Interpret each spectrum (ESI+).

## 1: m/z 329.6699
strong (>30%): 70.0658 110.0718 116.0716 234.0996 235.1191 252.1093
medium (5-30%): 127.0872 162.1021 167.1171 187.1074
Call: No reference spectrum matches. No formula scored well. Low-mass fragments fit 127.0872 C6H11N2O+, 116.0716 C5H10NO2+, 70.0658 C4H8N+. Possible markers: 70.0658 (proline immonium). It comes off at 92 s.

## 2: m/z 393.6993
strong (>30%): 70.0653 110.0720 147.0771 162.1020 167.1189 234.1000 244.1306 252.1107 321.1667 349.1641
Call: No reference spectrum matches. No formula scored well. Low-mass fragments fit 167.1189 C9H15N2O+, 147.0771 C5H11N2O3+, 70.0653 C4H8N+. Possible markers: 70.0653 (proline immonium). It comes off at 62 s.

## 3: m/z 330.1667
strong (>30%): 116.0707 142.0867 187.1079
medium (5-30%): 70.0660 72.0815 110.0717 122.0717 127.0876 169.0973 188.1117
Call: Likely Asp-Val-Pro, CC(C)C(NC(=O)C(N)CC(=O)O)C(=O)N1CCCC1C(=O)O or a close isomer (C14H23N3O6, [M+H]+). It comes off at 77 s.
Assigned peaks: 70.0660 C4H8N+; 72.0815 C4H10N+; 110.0717 C5H8N3+; 116.0707 C5H10NO2+; 122.0717 C6H8N3+; 127.0876 C6H11N2O+; 142.0867 C7H12NO2+; 169.0973 C8H13N2O2+; 187.1079 C8H15N2O3+
Possible structures for C14H23N3O6 [M+H]+ (probability): Asp-Val-Pro, CC(C)C(NC(=O)C(N)CC(=O)O)C(=O)N1CCCC1C(=O)O (0.72); not listed (0.28)

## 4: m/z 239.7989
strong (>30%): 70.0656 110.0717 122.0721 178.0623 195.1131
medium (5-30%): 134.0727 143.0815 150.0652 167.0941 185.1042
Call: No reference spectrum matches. No formula scored well. It comes off at 63 s.

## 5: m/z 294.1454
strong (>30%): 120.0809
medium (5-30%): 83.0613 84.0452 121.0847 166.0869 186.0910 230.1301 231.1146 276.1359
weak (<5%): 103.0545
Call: [M+H]+ of C14H19N3O4; a weak lead is Gln-Phe, NC(=O)CCC(N)C(=O)NC(Cc1ccccc1)C(=O)O or something close to it. It comes off at 87 s.
Assigned peaks: 83.0613 C4H7N2+; 84.0452 C4H6NO+; 120.0809 C8H10N+; 166.0869 C9H12NO2+; 186.0910 C12H12NO+; 230.1301 C13H16N3O+ loss of CH2O2 + H2O; 231.1146 C13H15N2O2+ loss of CH5NO2; 276.1359 C14H18N3O3+ loss of H2O
Possible structures for C14H19N3O4 [M+H]+ (probability): Gln-Phe, NC(=O)CCC(N)C(=O)NC(Cc1ccccc1)C(=O)O (0.68); not listed (0.32)

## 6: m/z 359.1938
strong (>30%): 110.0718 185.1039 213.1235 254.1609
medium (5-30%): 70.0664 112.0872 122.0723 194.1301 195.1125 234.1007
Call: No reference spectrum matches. No formula scored well. It comes off at 66 s.

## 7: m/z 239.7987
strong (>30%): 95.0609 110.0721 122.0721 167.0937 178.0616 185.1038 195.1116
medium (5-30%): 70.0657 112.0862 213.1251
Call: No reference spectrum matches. No formula scored well. It comes off at 64 s.

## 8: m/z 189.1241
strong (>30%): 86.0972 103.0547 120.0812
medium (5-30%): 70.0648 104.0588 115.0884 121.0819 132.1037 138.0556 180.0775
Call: Likely formula C8H16N2O3 ([M+H]+, ion C8H17N2O3+). It comes off at 54 s.

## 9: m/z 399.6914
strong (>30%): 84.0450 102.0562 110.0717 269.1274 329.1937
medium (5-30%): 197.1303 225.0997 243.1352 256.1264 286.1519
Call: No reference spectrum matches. No formula scored well. Low-mass fragments fit 84.0450 C4H6NO+. Possible markers: 84.0450 (glutamate or glutamine fragment). It comes off at 69 s.

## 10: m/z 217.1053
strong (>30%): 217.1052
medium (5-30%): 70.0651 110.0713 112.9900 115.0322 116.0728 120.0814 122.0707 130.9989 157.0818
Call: Best ion formula, uncertain: C13H14NO2+. The selected precursor is its M+1 isotope peak. It comes off at 67 s.

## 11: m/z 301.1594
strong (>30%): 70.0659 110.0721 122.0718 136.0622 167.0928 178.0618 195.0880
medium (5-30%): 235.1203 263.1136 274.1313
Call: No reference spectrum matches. No formula scored well. Low-mass fragments fit 70.0659 C4H8N+. Possible markers: 70.0659 (proline immonium). It comes off at 80 s.

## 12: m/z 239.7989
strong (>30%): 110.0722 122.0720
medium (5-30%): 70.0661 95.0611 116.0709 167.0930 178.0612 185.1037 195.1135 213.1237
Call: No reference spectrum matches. No formula scored well. It comes off at 68 s.

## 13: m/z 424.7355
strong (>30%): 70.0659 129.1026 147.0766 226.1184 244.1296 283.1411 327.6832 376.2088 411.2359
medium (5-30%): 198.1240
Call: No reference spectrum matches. No formula scored well. Low-mass fragments fit 147.0766 C5H11N2O3+, 70.0659 C4H8N+. Possible markers: 70.0659 (proline immonium). It comes off at 51 s.

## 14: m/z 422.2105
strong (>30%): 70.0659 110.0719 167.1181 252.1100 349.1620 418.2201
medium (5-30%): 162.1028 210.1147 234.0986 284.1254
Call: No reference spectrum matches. No formula scored well. Low-mass fragments fit 162.1028 C9H12N3+, 70.0659 C4H8N+. Possible markers: 70.0659 (proline immonium). It comes off at 81 s.

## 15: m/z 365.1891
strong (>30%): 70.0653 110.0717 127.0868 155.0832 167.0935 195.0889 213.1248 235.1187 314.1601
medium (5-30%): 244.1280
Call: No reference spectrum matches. No formula scored well. Low-mass fragments fit 70.0653 C4H8N+. Possible markers: 70.0653 (proline immonium). It comes off at 58 s.

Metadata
Sample origin: Homo sapiens
Instrument: maXis
Preparation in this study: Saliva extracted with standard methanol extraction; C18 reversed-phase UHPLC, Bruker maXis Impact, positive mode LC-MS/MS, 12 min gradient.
Extract: methanol
Material: saliva
Treatment: before tooth brushing
Time: time point 1
Study: SEED - Saliva Metabolomics
